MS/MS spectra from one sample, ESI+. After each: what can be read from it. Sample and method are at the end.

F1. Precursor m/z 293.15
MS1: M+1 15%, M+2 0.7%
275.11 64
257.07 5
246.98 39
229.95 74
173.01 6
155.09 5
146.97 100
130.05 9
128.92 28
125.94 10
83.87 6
Ion formula probably C15H21N2O4+. The call may need more than this one scan. Eluted at 9.0 min. Energy setting: 35.

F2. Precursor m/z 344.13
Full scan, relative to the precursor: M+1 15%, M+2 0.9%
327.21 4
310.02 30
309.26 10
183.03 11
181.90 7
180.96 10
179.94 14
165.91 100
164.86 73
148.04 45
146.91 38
Ion formula probably C15H22NO8+. The call may need more than this one scan. Eluted at 8.9 min. Energy setting: 35.

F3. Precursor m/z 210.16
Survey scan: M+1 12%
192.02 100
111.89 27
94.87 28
Ion formula probably C11H20N3O+. The call may need more than this one scan. Eluted at 8.6 min. Energy setting: 35.

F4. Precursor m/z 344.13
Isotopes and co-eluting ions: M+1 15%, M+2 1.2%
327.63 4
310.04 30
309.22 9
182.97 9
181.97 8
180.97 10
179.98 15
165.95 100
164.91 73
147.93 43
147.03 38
Ion formula probably C15H22NO8+. The call may need more than this one scan. Eluted at 8.9 min. Energy setting: 35.

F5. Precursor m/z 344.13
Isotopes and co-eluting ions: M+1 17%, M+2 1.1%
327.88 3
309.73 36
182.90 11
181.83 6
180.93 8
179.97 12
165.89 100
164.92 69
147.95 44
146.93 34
Ion formula probably C15H22NO8+. The call may need more than this one scan. Eluted at 8.9 min. Energy setting: 35.

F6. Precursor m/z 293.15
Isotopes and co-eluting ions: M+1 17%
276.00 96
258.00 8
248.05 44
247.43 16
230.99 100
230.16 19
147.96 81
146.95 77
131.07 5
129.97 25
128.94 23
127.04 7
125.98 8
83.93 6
Ion formula probably C15H21N2O4+. The call may need more than this one scan. Eluted at 8.9 min. Energy setting: 35.

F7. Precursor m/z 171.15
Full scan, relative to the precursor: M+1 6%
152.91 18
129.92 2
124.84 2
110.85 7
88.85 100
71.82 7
Ion formula probably C9H19N2O+. The call may need more than this one scan. Eluted at 8.5 min. Energy setting: 35.

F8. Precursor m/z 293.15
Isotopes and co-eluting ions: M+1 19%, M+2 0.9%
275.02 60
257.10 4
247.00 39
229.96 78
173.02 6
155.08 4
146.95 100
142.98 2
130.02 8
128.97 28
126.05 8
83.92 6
Ion formula probably C15H21N2O4+. The call may need more than this one scan. Eluted at 8.9 min. Energy setting: 35.

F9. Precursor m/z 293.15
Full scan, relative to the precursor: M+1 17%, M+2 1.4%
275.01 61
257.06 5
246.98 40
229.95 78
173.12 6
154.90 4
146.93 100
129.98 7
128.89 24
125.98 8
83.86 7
Ion formula probably C15H21N2O4+. The call may need more than this one scan. Eluted at 8.9 min. Energy setting: 35.

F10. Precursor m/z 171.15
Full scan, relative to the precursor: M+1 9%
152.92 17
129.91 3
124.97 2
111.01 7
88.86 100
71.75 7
Ion formula probably C9H19N2O+. The call may need more than this one scan. Eluted at 8.6 min. Energy setting: 35.

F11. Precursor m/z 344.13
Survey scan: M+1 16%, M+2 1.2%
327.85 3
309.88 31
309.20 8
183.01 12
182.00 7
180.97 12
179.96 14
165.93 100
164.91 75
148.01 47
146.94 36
Ion formula probably C15H22NO8+. The call may need more than this one scan. Eluted at 8.8 min. Energy setting: 35.

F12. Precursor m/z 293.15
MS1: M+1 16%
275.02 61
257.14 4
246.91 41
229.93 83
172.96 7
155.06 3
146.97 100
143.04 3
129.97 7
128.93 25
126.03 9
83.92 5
Ion formula probably C15H21N2O4+. The call may need more than this one scan. Eluted at 8.8 min. Energy setting: 35.

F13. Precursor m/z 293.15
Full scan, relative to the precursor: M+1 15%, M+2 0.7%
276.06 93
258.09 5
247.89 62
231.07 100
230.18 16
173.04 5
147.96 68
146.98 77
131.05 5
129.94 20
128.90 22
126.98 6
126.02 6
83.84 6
Ion formula probably C15H21N2O4+. The call may need more than this one scan. Eluted at 9.0 min. Energy setting: 35.

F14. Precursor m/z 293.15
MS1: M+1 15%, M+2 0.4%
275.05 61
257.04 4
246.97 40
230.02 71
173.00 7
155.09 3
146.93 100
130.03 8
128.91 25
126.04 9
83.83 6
Ion formula probably C15H21N2O4+. The call may need more than this one scan. Eluted at 8.9 min. Energy setting: 35.

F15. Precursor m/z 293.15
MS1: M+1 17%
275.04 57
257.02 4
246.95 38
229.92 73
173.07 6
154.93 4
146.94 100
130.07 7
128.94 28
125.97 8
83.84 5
Ion formula probably C15H21N2O4+. The call may need more than this one scan. Eluted at 8.9 min. Energy setting: 35.

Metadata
Study organism: Solanum lycopersicum
Acquired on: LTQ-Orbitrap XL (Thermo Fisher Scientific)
Sample metadata: organism: Solanum lycopersicum; dev stage: stage 3 fruit; tissue: fruit; isolate: KTP001
Data set: Comparison of tomato fruit metabolites among fruit maturation
Accession: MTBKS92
